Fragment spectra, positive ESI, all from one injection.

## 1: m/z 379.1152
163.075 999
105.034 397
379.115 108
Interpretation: Best ion formula, uncertain: C20H20NaO6+. Retention time: 5.3 min.
Fragment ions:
  379.115 precursor
  163.075 C10H11O2+
  105.034 C7H5O+

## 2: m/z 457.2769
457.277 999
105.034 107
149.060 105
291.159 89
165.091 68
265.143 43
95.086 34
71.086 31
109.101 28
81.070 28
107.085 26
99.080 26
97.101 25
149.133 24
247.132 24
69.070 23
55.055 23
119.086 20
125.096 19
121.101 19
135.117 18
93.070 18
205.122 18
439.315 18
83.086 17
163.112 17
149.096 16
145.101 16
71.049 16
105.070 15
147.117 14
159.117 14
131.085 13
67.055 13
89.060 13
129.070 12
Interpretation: Tentatively Bis[2-(2-butoxyethoxy)ethyl] hexandioate, CCCCOCCOCCOC(=O)CCCCC(=O)OCCOCCOCCCC (C22H42O8, [M+Na]+). Another ion of the same compound would help confirm this. Retention time: 5.3 min.
Fragment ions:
  457.277 precursor
  247.132 C15H19O3+
  205.122 C13H17O2+
  165.091 C10H13O2+
  163.112 C11H15O+
  159.117 C12H15+
  149.133 C11H17+
  149.096 C10H13O+
  149.060 C9H9O2+
  147.117 C11H15+
  145.101 C11H13+
  135.117 C10H15+
  131.085 C10H11+
  129.070 C10H9+
  125.096 C8H13O+
  121.101 C9H13+
  119.086 C9H11+
  109.101 C8H13+
  107.085 C8H11+
  105.070 C8H9+
  105.034 C7H5O+
  99.080 C6H11O+
  97.101 C7H13+
  95.086 C7H11+
  93.070 C7H9+
  89.060 C4H9O2+
  83.086 C6H11+
  81.070 C6H9+
  71.086 C5H11+
  71.049 C4H7O+
  69.070 C5H9+
  67.055 C5H7+
  55.055 C4H7+

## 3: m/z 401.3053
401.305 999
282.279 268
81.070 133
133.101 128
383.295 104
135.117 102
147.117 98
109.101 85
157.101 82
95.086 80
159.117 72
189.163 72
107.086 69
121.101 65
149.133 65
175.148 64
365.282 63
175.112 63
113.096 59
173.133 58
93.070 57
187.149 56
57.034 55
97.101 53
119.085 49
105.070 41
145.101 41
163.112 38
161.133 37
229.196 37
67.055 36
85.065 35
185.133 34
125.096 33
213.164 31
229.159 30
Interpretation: Ion formula C26H41O3+; adduct and structure open. Likely class: Steroids and steroid derivatives. Retention time: 5.3 min.
Fragment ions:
  401.305 precursor
  383.295 C26H39O2+ (loss of H2O)
  229.196 C17H25+ (loss of C9H16O3)
  229.159 C16H21O+ (loss of C10H20O2)
  213.164 C16H21+ (loss of C10H20O3)
  189.163 C14H21+
  187.149 C14H19+
  185.133 C14H17+
  175.148 C13H19+
  175.112 C12H15O+
  173.133 C13H17+
  163.112 C11H15O+
  161.133 C12H17+
  159.117 C12H15+
  157.101 C12H13+
  149.133 C11H17+
  147.117 C11H15+
  145.101 C11H13+
  135.117 C10H15+
  133.101 C10H13+
  125.096 C8H13O+
  121.101 C9H13+
  119.085 C9H11+
  113.096 C7H13O+
  109.101 C8H13+
  107.086 C8H11+
  105.070 C8H9+
  97.101 C7H13+
  95.086 C7H11+
  93.070 C7H9+
  85.065 C5H9O+
  81.070 C6H9+
  67.055 C5H7+
  57.034 C3H5O+
Structure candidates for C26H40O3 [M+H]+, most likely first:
  Inecalcitol, CC(CC#CC(C)(C)O)C1CCC2C(=CC=C3CC(O)CC(O)C3)CCCC21C, p=0.10
  CCC(=O)CCC(C)C1CCC2C3C(=O)C=C4CC(O)CCC4(C)C3CCC12C (in silico), p=0.06
  CCC(=O)CCC(C)C1CCC2C3CCC4=CC(=O)CCC4(C)C3(O)CCC12C, p=0.05
  none of these, p=0.79

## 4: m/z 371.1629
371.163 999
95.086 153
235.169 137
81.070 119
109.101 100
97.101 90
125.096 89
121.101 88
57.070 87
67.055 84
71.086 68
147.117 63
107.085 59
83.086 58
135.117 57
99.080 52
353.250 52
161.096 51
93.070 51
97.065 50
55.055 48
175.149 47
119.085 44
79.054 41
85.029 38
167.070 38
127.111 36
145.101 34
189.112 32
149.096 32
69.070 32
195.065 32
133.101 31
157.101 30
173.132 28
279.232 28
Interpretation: Fragments with one fitting formula: 173.132 C13H17+, 157.101 C12H13+, 149.096 C10H13O+, 147.117 C11H15+, 145.101 C11H13+, 135.117 C10H15+, 133.101 C10H13+, 127.111 C8H15O+, 125.096 C8H13O+, 121.101 C9H13+, 119.085 C9H11+, 109.101 C8H13+, 107.085 C8H11+, 99.080 C6H11O+, 97.101 C7H13+, 97.065 C6H9O+, 95.086 C7H11+, 93.070 C7H9+, 85.029 C4H5O2+, 83.086 C6H11+, 81.070 C6H9+, 79.054 C6H7+, 71.086 C5H11+, 69.070 C5H9+, 67.055 C5H7+, 57.070 C4H9+, 55.055 C4H7+. No formula scored well. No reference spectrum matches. Retention time: 5.2 min.

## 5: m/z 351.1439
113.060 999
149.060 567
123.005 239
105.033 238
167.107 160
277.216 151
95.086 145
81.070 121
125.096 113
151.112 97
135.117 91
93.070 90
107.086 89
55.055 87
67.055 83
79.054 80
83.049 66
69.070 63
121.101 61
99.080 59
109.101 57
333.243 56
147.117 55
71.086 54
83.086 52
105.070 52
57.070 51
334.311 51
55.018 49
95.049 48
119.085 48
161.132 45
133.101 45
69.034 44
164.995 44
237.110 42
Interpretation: Likely formula C18H22O7 ([M+H]+, ion C18H23O7+). Likely class: Benzene and substituted derivatives. Retention time: 5.2 min.
Fragment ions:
  167.107 C10H15O2+ (loss of C8H8O5)
  161.132 C12H17+ (loss of C6H6O7)
  151.112 C10H15O+
  149.060 C9H9O2+
  147.117 C11H15+
  135.117 C10H15+
  133.101 C10H13+
  125.096 C8H13O+
  121.101 C9H13+
  119.085 C9H11+
  113.060 C6H9O2+
  109.101 C8H13+
  107.086 C8H11+
  105.070 C8H9+
  105.033 C7H5O+
  99.080 C6H11O+
  95.086 C7H11+
  95.049 C6H7O+
  93.070 C7H9+
  83.086 C6H11+
  83.049 C5H7O+
  81.070 C6H9+
  79.054 C6H7+
  71.086 C5H11+
  69.070 C5H9+
  69.034 C4H5O+
  67.055 C5H7+
  57.070 C4H9+
  55.055 C4H7+
  55.018 C3H3O+
Structure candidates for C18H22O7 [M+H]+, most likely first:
  C=C(C)C(=O)OCCOC(=O)CCOCCOC(=O)c1ccccc1 (in silico), p=0.11
  C=C(C)C(=O)OCCOCCOCCOC(=O)C(=O)c1ccccc1, p=0.07
  none of these, p=0.82

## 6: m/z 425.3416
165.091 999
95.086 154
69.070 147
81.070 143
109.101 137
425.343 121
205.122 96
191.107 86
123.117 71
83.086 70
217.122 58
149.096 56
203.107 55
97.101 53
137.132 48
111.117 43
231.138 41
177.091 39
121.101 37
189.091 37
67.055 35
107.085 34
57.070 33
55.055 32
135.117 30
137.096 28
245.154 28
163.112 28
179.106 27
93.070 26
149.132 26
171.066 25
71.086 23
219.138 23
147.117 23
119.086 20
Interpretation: Tentatively alpha-Tocotrienol, CC(C)=CCCC(C)=CCCC(C)=CCCC1(C)CCc2c(C)c(O)c(C)c(C)c2O1 (C29H44O2, [M+H]+). Retention time: 5.3 min.
Fragment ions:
  425.343 precursor
  231.138 C15H19O2+ (loss of C14H26)
  217.122 C14H17O2+
  205.122 C13H17O2+
  203.107 C13H15O2+
  191.107 C12H15O2+
  165.091 C10H13O2+
  149.096 C10H13O+
  137.132 C10H17+
  123.117 C9H15+
  111.117 C8H15+
  109.101 C8H13+
  97.101 C7H13+
  95.086 C7H11+
  83.086 C6H11+
  81.070 C6H9+
  69.070 C5H9+
Structure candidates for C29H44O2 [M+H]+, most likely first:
  alpha-Tocotrienol, CC(C)=CCCC(C)=CCCC(C)=CCCC1(C)CCc2c(C)c(O)c(C)c(C)c2O1, p=0.67
  C=CC(=C(C)CCC=C(C)CCCC(C)C)C1(C)CCc2c(C)c(O)c(C)c(C)c2O1, p=0.03
  none of these, p=0.30

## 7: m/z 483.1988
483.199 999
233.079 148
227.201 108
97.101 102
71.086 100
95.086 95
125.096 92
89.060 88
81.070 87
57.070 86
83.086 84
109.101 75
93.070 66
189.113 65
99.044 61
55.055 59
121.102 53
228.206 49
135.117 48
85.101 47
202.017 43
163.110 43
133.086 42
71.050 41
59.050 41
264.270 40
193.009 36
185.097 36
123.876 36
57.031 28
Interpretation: Likely formula C25H32O8 ([M+Na]+, ion C25H32NaO8+). Retention time: 5.3 min.
Fragment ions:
  483.199 precursor
  233.079 C11H14NaO4+
  227.201 C14H27O2+
  189.113 C9H17O4+
  185.097 C13H13O+
  163.110 C9H16NaO+
  135.117 C10H15+
  133.086 C6H13O3+
  125.096 C8H13O+
  121.102 C9H13+
  109.101 C8H13+
  99.044 C5H7O2+
  97.101 C7H13+
  95.086 C7H11+
  93.070 C7H9+
  89.060 C4H9O2+
  85.101 C6H13+
  83.086 C6H11+
  81.070 C6H9+
  71.086 C5H11+
  71.050 C4H7O+
  59.050 C3H7O+
  57.070 C4H9+
  55.055 C4H7+

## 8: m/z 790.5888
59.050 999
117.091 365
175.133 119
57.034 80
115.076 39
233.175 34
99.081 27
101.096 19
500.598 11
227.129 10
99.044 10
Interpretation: Likely CC(O)COC(C)COC(C)COC(C)COC(C)COC(C)COC(C)COC(C)COC(C)COC(C)COC(C)COC(C)COC(C)CO (C39H80O14, [M+NH4]+). Retention time: 5.2 min.
Fragment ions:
  175.133 C9H19O3+
  117.091 C6H13O2+
  59.050 C3H7O+
  57.034 C3H5O+
Structure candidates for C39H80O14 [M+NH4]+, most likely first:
  CC(O)COC(C)COC(C)COC(C)COC(C)COC(C)COC(C)COC(C)COC(C)COC(C)COC(C)COC(C)COC(C)CO, p=0.77
  none of these, p=0.23

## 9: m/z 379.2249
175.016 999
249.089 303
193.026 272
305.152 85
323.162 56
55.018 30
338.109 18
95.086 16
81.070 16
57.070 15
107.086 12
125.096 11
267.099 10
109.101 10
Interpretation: Formula candidates: C18H36O6P+, score 0.23. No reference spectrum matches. Retention time: 5.1 min.

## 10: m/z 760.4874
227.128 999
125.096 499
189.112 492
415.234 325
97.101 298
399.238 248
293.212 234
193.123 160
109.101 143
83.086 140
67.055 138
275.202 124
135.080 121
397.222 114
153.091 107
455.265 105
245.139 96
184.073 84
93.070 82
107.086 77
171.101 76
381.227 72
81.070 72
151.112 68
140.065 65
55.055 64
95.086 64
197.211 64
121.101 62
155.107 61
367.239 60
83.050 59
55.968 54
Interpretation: Likely formula C39H66O13 ([M+NH4]+, ion C39H70NO13+). Retention time: 5.2 min.
Fragment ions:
  455.265 C24H39O8+
  415.234 C21H35O8+
  399.238 C21H35O7+
  397.222 C21H33O7+
  381.227 C21H33O6+
  293.212 C18H29O3+
  275.202 C18H27O2+
  245.139 C12H21O5+
  227.128 C12H19O4+
  193.123 C12H17O2+
  189.112 C9H17O4+
  171.101 C9H15O3+
  155.107 C9H15O2+
  153.091 C9H13O2+
  151.112 C10H15O+
  135.080 C9H11O+
  125.096 C8H13O+
  121.101 C9H13+
  109.101 C8H13+
  107.086 C8H11+
  97.101 C7H13+
  95.086 C7H11+
  93.070 C7H9+
  83.086 C6H11+
  83.050 C5H7O+
  81.070 C6H9+
  67.055 C5H7+
  55.055 C4H7+

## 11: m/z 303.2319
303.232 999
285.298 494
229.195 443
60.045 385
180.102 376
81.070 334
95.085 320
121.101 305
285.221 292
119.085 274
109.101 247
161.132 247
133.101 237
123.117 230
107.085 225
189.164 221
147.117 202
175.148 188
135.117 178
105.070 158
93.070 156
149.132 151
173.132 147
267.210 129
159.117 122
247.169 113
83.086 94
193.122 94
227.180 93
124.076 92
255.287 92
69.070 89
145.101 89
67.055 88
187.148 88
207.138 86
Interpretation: Ion formula C20H31O2+; adduct and structure open. Retention time: 5.2 min.
Fragment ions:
  303.232 precursor
  285.221 C20H29O+ (loss of H2O)
  267.210 C20H27+ (loss of 2 H2O)
  247.169 C16H23O2+ (loss of C4H8)
  229.195 C17H25+ (loss of C3H6O2)
  227.180 C17H23+ (loss of C3H8O2)
  207.138 C13H19O2+ (loss of C7H12)
  193.122 C12H17O2+ (loss of C8H14)
  189.164 C14H21+ (loss of C6H10O2)
  187.148 C14H19+ (loss of C6H12O2)
  175.148 C13H19+ (loss of C7H12O2)
  173.132 C13H17+ (loss of C7H14O2)
  161.132 C12H17+ (loss of C8H14O2)
  159.117 C12H15+ (loss of C8H16O2)
  149.132 C11H17+ (loss of C9H14O2)
  147.117 C11H15+ (loss of C9H16O2)
  145.101 C11H13+ (loss of C9H18O2)
  135.117 C10H15+ (loss of C10H16O2)
  133.101 C10H13+ (loss of C10H18O2)
  123.117 C9H15+ (loss of C11H16O2)
  121.101 C9H13+ (loss of C11H18O2)
  119.085 C9H11+ (loss of C11H20O2)
  109.101 C8H13+ (loss of C12H18O2)
  107.085 C8H11+ (loss of C12H20O2)
  105.070 C8H9+ (loss of C12H22O2)
  95.085 C7H11+
  93.070 C7H9+
  83.086 C6H11+
  81.070 C6H9+
  69.070 C5H9+
  67.055 C5H7+

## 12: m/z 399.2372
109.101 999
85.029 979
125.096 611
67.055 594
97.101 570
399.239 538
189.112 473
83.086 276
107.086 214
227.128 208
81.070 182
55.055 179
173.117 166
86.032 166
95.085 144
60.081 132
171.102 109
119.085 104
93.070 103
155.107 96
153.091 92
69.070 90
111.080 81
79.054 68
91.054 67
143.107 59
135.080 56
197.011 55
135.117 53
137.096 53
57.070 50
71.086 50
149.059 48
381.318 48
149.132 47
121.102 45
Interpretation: Fragments with one fitting formula: 173.117 C9H17O3+, 171.102 C9H15O3+, 155.107 C9H15O2+, 143.107 C8H15O2+, 137.096 C9H13O+, 135.117 C10H15+, 125.096 C8H13O+, 119.085 C9H11+, 111.080 C7H11O+, 109.101 C8H13+, 107.086 C8H11+, 97.101 C7H13+, 95.085 C7H11+, 93.070 C7H9+, 91.054 C7H7+, 85.029 C4H5O2+, 83.086 C6H11+, 81.070 C6H9+, 79.054 C6H7+, 69.070 C5H9+, 67.055 C5H7+, 60.081 C3H10N+, 55.055 C4H7+. No formula scored well. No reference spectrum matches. Retention time: 5.2 min.

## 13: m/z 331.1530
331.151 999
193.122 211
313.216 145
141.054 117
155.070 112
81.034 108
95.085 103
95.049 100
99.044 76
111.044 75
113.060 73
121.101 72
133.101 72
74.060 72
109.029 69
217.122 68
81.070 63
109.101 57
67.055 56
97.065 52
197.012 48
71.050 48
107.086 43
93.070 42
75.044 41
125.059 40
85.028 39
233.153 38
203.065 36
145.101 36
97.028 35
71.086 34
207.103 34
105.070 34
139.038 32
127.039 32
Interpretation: Best ion formula, uncertain: C17H24NaO5+. The call may need more than this one scan. Retention time: 5.2 min.
Fragment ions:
  331.151 precursor
  233.153 C15H21O2+ (loss of C2H3NaO3)
  217.122 C14H17O2+ (loss of C3H7NaO3)
  207.103 C12H15O3+ (loss of C5H9NaO2)
  193.122 C12H17O2+ (loss of C5H7NaO3)
  155.070 C8H11O3+ (loss of C9H13NaO2)
  145.101 C11H13+ (loss of C6H11NaO5)
  141.054 C7H9O3+ (loss of C10H15NaO2)
  139.038 C7H7O3+ (loss of C10H17NaO2)
  133.101 C10H13+ (loss of C7H11NaO5)
  127.039 C6H7O3+
  125.059 C7H9O2+
  121.101 C9H13+
  113.060 C6H9O2+
  111.044 C6H7O2+
  109.101 C8H13+
  109.029 C6H5O2+
  107.086 C8H11+
  105.070 C8H9+
  99.044 C5H7O2+
  97.065 C6H9O+
  97.028 C5H5O2+
  95.085 C7H11+
  95.049 C6H7O+
  93.070 C7H9+
  85.028 C4H5O2+
  81.070 C6H9+
  81.034 C5H5O+
  75.044 C3H7O2+
  71.086 C5H11+
  71.050 C4H7O+
  67.055 C5H7+

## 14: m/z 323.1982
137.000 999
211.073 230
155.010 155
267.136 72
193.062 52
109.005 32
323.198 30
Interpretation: Likely butyl 3-dibutoxyphosphorylpropanoate, CCCCOC(=O)CCP(=O)(OCCCC)OCCCC (C15H31O5P, [M+H]+). Likely class: Organic phosphonic acids and derivatives. Retention time: 5.2 min.
Fragment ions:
  323.198 precursor
  267.136 C11H24O5P+ (loss of C4H8)
  211.073 C7H16O5P+ (loss of C8H16)
  193.062 C7H14O4P+ (loss of C8H18O)
  155.010 C3H8O5P+ (loss of C12H24)
  137.000 C3H6O4P+ (loss of C12H26O)
Structure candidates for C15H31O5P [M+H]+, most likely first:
  butyl 3-dibutoxyphosphorylpropanoate, CCCCOC(=O)CCP(=O)(OCCCC)OCCCC, p=0.73
  none of these, p=0.27

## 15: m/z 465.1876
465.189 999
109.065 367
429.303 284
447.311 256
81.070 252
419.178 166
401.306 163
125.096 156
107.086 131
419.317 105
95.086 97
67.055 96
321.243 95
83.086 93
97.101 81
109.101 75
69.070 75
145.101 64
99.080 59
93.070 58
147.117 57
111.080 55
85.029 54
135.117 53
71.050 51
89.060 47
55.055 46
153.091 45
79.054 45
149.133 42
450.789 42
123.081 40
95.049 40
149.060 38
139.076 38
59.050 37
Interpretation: Fragments with one fitting formula: 149.133 C11H17+, 147.117 C11H15+, 145.101 C11H13+, 135.117 C10H15+, 125.096 C8H13O+, 111.080 C7H11O+, 109.101 C8H13+, 109.065 C7H9O+, 107.086 C8H11+, 99.080 C6H11O+, 97.101 C7H13+, 95.086 C7H11+, 95.049 C6H7O+, 93.070 C7H9+, 89.060 C4H9O2+, 85.029 C4H5O2+, 83.086 C6H11+, 81.070 C6H9+, 79.054 C6H7+, 71.050 C4H7O+, 69.070 C5H9+, 67.055 C5H7+, 55.055 C4H7+. No formula scored well. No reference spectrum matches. Retention time: 5.1 min.

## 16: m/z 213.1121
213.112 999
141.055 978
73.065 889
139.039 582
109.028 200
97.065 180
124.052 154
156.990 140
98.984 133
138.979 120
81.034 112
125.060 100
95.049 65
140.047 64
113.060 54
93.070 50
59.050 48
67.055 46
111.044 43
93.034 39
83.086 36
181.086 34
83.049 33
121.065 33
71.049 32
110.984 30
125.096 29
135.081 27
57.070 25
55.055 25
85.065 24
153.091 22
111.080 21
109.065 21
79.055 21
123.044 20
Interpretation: Likely formula C11H16O4 ([M+H]+, ion C11H17O4+). Retention time: 5.2 min.
Fragment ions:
  213.112 precursor
  141.055 C7H9O3+ (loss of C4H8O)
  139.039 C7H7O3+ (loss of C4H10O)
  125.060 C7H9O2+ (loss of C4H8O2)
  124.052 C7H8O2+•
  113.060 C6H9O2+ (loss of C5H8O2)
  111.044 C6H7O2+ (loss of C5H10O2)
  109.028 C6H5O2+ (loss of C5H12O2)
  97.065 C6H9O+ (loss of C5H8O3)
  95.049 C6H7O+ (loss of C5H10O3)
  93.070 C7H9+ (loss of C4H8O4)
  81.034 C5H5O+ (loss of C6H12O3)
  73.065 C4H9O+ (loss of C7H8O3)
  67.055 C5H7+ (loss of C6H10O4)
  59.050 C3H7O+ (loss of C8H10O3)

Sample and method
Organism or sample type: Homo sapiens
Mass spectrometer: Q Exactive
Study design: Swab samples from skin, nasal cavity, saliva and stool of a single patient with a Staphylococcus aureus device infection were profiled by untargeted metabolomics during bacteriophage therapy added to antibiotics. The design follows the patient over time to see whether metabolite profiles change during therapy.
Time: day 8
Extract: ethanol-water (9:1)
Clinical group: Staphylococcus aureus device infection
Treatment: bacteriophage therapy with antibiotics
Method: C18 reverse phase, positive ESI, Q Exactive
Material: feces swab
Project: Bacteriophage
Repository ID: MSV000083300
